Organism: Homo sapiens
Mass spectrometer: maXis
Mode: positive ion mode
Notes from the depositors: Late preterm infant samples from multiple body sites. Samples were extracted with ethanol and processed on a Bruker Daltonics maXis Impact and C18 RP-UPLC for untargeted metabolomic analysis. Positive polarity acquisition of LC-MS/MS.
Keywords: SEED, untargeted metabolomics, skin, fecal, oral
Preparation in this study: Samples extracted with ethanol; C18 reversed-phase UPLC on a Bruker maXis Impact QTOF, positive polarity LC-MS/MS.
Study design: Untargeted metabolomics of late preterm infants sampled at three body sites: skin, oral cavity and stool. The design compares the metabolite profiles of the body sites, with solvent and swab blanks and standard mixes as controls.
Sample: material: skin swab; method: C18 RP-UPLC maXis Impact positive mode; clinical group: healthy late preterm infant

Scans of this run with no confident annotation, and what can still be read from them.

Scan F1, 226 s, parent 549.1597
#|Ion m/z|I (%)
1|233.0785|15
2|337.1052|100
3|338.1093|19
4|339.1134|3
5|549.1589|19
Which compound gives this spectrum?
[M+Na]+ of C24H30O13; a weak lead is COc1cc(C(=O)OCC2OC(Oc3cc(OC)c(OC)c(OC)c3)C(O)C(O)C2O)cc(OC)c1O or something close to it. Likely class: Tannins. Another ion of the same compound would help confirm this. Confidence 0.52.

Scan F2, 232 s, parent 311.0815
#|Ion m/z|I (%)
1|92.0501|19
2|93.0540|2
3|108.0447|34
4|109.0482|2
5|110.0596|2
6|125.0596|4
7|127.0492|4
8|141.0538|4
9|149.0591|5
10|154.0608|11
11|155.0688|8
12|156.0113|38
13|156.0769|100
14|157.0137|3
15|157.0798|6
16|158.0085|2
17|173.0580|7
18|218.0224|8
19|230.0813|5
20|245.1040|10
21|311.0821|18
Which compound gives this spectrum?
Peaks explained: 156.0769 C6H10N3O2+, 156.0113 C6H6NO2S+, 108.0447 C6H6NO+, 92.0501 C6H6N+. [M+H]+ of C12H14N4O4S, probably Sulfadimethoxine, COc1cc(NS(=O)(=O)c2ccc(N)cc2)nc(OC)n1. Likely class: Benzene and substituted derivatives. Confidence 0.79.
Possible structures for C12H14N4O4S [M+H]+ (probability): Sulfadimethoxine, COc1cc(NS(=O)(=O)c2ccc(N)cc2)nc(OC)n1, p=0.79 | sulphamoprine, COc1cc(OC)nc(NS(=O)(=O)c2ccc(N)cc2)n1, p=0.09 | Sulfadoxine, COc1ncnc(NS(=O)(=O)c2ccc(N)cc2)c1OC, p=0.05 | something else, p=0.07

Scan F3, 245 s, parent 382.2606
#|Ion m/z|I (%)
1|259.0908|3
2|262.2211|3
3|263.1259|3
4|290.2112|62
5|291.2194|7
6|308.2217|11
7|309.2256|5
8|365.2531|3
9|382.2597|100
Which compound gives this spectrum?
Main product ions: 308.2217 C18H30NO3+, 290.2112 C18H28NO2+. Ion formula probably C21H36NO5+. Confidence 0.67.
Possible structures for C21H35NO5 [M+H]+ (probability): 2,3-dihydroxypropyl 4-(11-hydroxyundecylamino)benzoate, O=C(OCC(O)CO)c1ccc(NCCCCCCCCCCCO)cc1, p=0.15 | something else, p=0.85

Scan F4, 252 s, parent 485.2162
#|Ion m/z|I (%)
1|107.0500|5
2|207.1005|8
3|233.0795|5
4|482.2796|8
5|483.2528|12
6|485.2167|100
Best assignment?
Ion formula probably C25H34NaO8+. Another ion of the same compound would help confirm this.

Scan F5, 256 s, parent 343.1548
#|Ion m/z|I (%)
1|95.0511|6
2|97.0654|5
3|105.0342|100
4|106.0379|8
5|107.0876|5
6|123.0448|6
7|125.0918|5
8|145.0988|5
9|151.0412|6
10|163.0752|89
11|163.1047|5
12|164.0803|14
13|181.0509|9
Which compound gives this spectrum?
Peaks explained: 181.0509 C9H9O4+, 163.0752 C10H11O2+, 105.0342 C7H5O+. Tentatively Di(propylene glycol) dibenzoate, CC(COCC(C)OC(=O)c1ccccc1)OC(=O)c1ccccc1 (C20H22O5, [M+H]+). Likely class: Benzene and substituted derivatives. Confidence 0.59.
Possible structures for C20H22O5 [M+H]+ (probability): Di(propylene glycol) dibenzoate, CC(COCC(C)OC(=O)c1ccccc1)OC(=O)c1ccccc1, p=0.59 | 2-(2-benzoyloxypropoxy)propyl benzoate, CC(COC(=O)c1ccccc1)OCC(C)OC(=O)c1ccccc1, p=0.11 | 3-(3-benzoyloxypropoxy)propyl benzoate, O=C(OCCCOCCCOC(=O)c1ccccc1)c1ccccc1, p=0.10 | 2-(1-benzoyloxypropan-2-yloxy)propyl benzoate, CC(COC(=O)c1ccccc1)OC(C)COC(=O)c1ccccc1, p=0.09 | something else, p=0.11

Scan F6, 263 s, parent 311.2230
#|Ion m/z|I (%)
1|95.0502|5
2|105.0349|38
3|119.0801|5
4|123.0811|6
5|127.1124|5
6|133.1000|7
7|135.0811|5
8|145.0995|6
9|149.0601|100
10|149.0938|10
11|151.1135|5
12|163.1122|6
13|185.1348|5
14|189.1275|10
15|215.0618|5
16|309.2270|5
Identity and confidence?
Fragment formulas: 149.0601 C9H9O2+, 133.1000 C10H13+, 123.0811 C8H11O+, 105.0349 C7H5O+. Ion formula probably C18H31O4+. Confidence 0.82.

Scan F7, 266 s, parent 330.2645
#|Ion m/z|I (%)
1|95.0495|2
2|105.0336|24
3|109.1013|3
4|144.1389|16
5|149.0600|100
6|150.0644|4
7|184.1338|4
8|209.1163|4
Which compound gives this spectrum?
Fragments: 149.0600 C9H9O2+, 144.1389 C8H18NO+, 105.0336 C7H5O+. Ion formula probably C18H36NO4+. Confidence 0.50.

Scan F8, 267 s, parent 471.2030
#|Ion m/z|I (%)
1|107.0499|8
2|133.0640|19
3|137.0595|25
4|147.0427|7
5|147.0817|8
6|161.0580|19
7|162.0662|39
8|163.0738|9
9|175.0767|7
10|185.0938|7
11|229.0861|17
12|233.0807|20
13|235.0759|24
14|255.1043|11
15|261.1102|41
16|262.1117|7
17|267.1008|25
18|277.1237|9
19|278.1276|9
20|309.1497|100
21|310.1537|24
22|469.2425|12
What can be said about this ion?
Ion formula probably C24H32NaO8+. This scan alone may not settle the call. Confidence 0.72.

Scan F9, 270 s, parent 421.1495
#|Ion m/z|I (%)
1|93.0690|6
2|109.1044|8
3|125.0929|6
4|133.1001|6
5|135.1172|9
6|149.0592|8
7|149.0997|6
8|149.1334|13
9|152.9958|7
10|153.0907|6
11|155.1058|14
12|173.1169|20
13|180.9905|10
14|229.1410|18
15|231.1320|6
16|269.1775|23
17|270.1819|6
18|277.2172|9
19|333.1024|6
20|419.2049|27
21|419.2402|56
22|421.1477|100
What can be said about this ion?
Ion formula probably C19H26NaO9+. This scan alone may not settle the call.

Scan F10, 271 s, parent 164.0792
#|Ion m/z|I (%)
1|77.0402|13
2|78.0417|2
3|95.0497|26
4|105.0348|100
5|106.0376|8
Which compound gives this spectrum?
Ion formula C10H11O2+; adduct and structure open. What was isolated is the M+1 isotope of that ion. Confidence 0.97.

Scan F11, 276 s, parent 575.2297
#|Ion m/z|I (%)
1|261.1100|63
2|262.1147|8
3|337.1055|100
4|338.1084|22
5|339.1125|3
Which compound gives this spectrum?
Ion formula probably C31H36NaO9+. Confidence 0.60.

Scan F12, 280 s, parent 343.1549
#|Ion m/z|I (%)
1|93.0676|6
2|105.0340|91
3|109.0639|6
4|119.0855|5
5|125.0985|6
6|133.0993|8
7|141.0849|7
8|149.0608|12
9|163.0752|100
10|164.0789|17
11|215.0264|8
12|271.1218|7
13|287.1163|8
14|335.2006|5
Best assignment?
Fragment formulas: 163.0752 C10H11O2+, 149.0608 C9H9O2+, 119.0855 C9H11+, 109.0639 C7H9O+, 105.0340 C7H5O+. Tentatively Di(propylene glycol) dibenzoate, CC(COCC(C)OC(=O)c1ccccc1)OC(=O)c1ccccc1 (C20H22O5, [M+H]+). Likely class: Benzene and substituted derivatives. Confidence 0.59.
Possible structures for C20H22O5 [M+H]+ (probability): Di(propylene glycol) dibenzoate, CC(COCC(C)OC(=O)c1ccccc1)OC(=O)c1ccccc1, p=0.59 | 2-(2-benzoyloxypropoxy)propyl benzoate, CC(COC(=O)c1ccccc1)OCC(C)OC(=O)c1ccccc1, p=0.11 | 3-(3-benzoyloxypropoxy)propyl benzoate, O=C(OCCCOCCCOC(=O)c1ccccc1)c1ccccc1, p=0.10 | 2-(1-benzoyloxypropan-2-yloxy)propyl benzoate, CC(COC(=O)c1ccccc1)OC(C)COC(=O)c1ccccc1, p=0.09 | something else, p=0.11

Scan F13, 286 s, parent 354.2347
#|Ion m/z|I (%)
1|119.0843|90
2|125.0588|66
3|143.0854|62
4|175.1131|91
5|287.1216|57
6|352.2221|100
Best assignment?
Ion formula probably C20H33O5+. What was isolated is the M+1 isotope of that ion. Confidence 0.54.

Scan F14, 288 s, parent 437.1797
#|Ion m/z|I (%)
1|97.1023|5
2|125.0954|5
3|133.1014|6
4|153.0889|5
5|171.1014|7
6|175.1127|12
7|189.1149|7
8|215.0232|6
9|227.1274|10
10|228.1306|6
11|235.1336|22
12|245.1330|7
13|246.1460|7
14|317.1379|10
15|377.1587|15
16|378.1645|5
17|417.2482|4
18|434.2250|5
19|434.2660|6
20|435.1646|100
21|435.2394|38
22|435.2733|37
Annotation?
Main product ions: 175.1127 C12H15O+, 133.1014 C10H13+, 97.1023 C7H13+. Likely formula C20H30O9 ([M+Na]+, ion C20H30NaO9+).

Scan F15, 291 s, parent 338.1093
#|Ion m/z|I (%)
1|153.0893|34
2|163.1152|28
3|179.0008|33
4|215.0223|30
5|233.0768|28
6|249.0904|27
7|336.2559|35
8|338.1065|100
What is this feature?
Ion formula probably C18H18NaO5+. What was isolated is the M+1 isotope of that ion.
